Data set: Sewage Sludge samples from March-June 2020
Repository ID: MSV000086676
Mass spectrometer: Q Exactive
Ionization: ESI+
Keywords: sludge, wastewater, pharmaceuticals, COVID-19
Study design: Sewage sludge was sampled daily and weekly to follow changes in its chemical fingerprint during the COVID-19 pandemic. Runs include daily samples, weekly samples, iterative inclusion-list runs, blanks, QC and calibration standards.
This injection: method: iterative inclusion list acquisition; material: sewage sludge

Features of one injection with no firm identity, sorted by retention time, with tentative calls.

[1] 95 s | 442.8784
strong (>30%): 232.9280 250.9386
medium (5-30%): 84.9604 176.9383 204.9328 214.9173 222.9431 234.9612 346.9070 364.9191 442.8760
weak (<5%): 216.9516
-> Reads as inorganic or metal-containing ion.

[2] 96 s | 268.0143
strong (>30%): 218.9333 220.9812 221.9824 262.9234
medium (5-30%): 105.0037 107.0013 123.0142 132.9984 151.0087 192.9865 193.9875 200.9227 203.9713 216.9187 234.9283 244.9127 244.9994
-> Reads as inorganic or metal-containing ion.

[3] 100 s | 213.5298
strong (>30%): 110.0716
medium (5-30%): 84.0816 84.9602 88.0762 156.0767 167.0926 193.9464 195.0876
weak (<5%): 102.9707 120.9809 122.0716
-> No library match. No formula scored well.

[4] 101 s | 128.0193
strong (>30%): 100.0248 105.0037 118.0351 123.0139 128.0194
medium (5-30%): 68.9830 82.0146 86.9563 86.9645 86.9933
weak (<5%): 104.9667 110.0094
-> Probably not a sample metabolite as such: magnesium adduct ion, MgC3H6NO3+.

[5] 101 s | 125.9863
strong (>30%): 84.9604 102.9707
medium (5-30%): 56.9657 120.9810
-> Probably not a sample metabolite as such: calcium adduct ion, CaC3H4NO2+.

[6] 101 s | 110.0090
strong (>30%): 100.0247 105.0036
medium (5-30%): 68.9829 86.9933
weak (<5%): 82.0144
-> Probably not a sample metabolite as such: magnesium adduct ion, MgC3H4NO2+.

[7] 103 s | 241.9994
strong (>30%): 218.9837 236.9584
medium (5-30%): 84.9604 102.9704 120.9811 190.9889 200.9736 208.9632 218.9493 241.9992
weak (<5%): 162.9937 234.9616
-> Reads as inorganic or metal-containing ion.

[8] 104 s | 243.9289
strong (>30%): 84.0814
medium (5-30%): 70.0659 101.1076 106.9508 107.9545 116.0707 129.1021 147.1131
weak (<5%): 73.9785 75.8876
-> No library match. No formula scored well.

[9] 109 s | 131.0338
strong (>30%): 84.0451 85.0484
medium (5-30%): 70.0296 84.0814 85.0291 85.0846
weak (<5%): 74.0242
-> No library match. No formula scored well. Mass differences fit CH2O2 to 85.0291. Low-mass fragments fit 85.0291 C4H5O2+.

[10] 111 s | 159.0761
strong (>30%): 70.0659 [C4H8N+ (C2H3NO3 lost)] 113.0712 [C5H9N2O+ (CH2O2 lost)] 159.0764 [C6H11N2O3+ (precursor)]
medium (5-30%): 114.0552 [C5H8NO2+ (CH3NO lost)] 115.0868 [C5H11N2O+ (CO2 lost)]
weak (<5%): 116.0709 [C5H10NO2+ (HNCO lost)]
-> C6H11N2O3+; most likely C6H10N2O3 as [M+H]+. No structure assigned. Likely class: Carboxylic acids and derivatives.
Chance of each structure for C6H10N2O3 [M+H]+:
- 0.09 NC(CCCN=C=O)C(=O)O (in silico)
- 0.07 2-oxo-1,3-diazepane-4-carboxylic acid, O=C1NCCCC(C(=O)O)N1
- 0.84 not listed

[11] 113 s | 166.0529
strong (>30%): 56.0504 [C3H6N+ (C2H6O3S lost)] 74.0245 [C2H4NO2+ (C3H8OS lost)] 96.0449 [C5H6NO+ (H6O2S lost)] 138.0550
medium (5-30%): 69.0342 [C4H5O+ (CH7NO2S lost)] 76.0287 77.0229 [C2H5O3+ (C3H7NS lost)] 98.0603 [C5H8NO+ (H4O2S lost)] 102.0554 [C4H8NO2+ (CH4OS lost)] 126.0225 [C2H8NO3S+ (C3H4 lost)] 126.0552 151.0238
weak (<5%): 54.0762
-> [M+H]+ of C5H11NO3S; a weak lead is Methionine sulfoxide, C[S+]([O-])CCC(N)C(=O)O or something close to it.
Chance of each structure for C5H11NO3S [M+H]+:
- 0.46 Methionine sulfoxide, C[S+]([O-])CCC(N)C(=O)O
- 0.54 not listed

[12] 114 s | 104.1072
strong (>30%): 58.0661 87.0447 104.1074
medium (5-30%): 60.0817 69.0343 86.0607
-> The ion is C5H14NO+.

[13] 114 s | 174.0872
strong (>30%): 60.0453 [C2H6NO+ (C4H6N2O2 lost)] 84.0449 [C4H6NO+ (C2H6N2O2 lost)] 85.0290 [C4H5O2+ (C2H7N3O lost)] 97.0289 [C5H5O2+ (CH7N3O lost)] 115.0392 [C5H7O3+ (CH5N3 lost)]
medium (5-30%): 69.0342 [C4H5O+ (C2H7N3O2 lost)] 70.0660 [C4H8N+ (C2H4N2O3 lost)] 71.0498 [C4H7O+ (C2H5N3O2 lost)] 96.0450 [C5H6NO+ (CH6N2O2 lost)] 114.0553 [C5H8NO2+ (CH4N2O lost)] 126.0552 128.0707 132.0657 [C5H10NO3+ (CH2N2 lost)]
weak (<5%): 70.0295 [C3H4NO+ (C3H8N2O2 lost)] 75.8859 75.9645 84.0813 [C5H10N+ (CH2N2O3 lost)] 156.0658
-> Best ion formula, uncertain: C6H12N3O3+.
Chance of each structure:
- 0.24 2-oxoarginine, N=C(N)NCCCC(=O)C(=O)O as [M+H]+
- 0.07 NC(N)=NC1OC(CO)C(O)C1O as [M+H-H2O]+
- 0.69 not listed

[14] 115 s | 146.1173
strong (>30%): 60.0817 [C3H10N+ (C4H6O2 lost)] 87.0447 [C4H7O2+ (C3H9N lost)] 146.1175 [C7H16NO2+ (precursor)]
-> [M]+ of C7H16NO2; best candidate, uncertain: Deoxycarnitine, C[N+](C)(C)CCCC(=O)O.
Chance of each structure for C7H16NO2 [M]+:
- 0.62 Deoxycarnitine, C[N+](C)(C)CCCC(=O)O
- 0.10 Acetylcholine, CC(=O)OCC[N+](C)(C)C
- 0.28 not listed

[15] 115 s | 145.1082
strong (>30%): 86.0607 [C4H8NO+ (CH5N3 lost)] 145.1083 [C5H13N4O+ (precursor)]
medium (5-30%): 60.0565 128.0819 [C5H10N3O+ (NH3 lost)]
-> [M+H]+ of C5H12N4O, probably 4-guanidinobutanamide, NC(=O)CCCN=C(N)N.
Chance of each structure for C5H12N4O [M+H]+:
- 0.82 4-guanidinobutanamide, NC(=O)CCCN=C(N)N
- 0.18 not listed

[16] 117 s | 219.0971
strong (>30%): 148.0603 [C5H10NO4+ (C3H5NO lost)]
medium (5-30%): 84.0451 [C4H6NO+ (C4H9NO4 lost)] 102.0554 [C4H8NO2+ (C4H7NO3 lost)] 130.0499 [C5H8NO3+ (C3H7NO2 lost)] 201.0869 [C8H13N2O4+ (H2O lost)] 219.0975 [C8H15N2O5+ (precursor)]
weak (<5%): 173.0920 [C7H13N2O3+ (CH2O2 lost)] 184.0603 [C8H10NO4+ (H2O + NH3 lost)]
-> [M+H]+ of C8H14N2O5; probably Alanine glutamate, CC(N)C(=O)NC(CCC(=O)O)C(=O)O or a near isomer.
Chance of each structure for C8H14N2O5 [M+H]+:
- 0.82 Alanine glutamate, CC(N)C(=O)NC(CCC(=O)O)C(=O)O
- 0.18 not listed
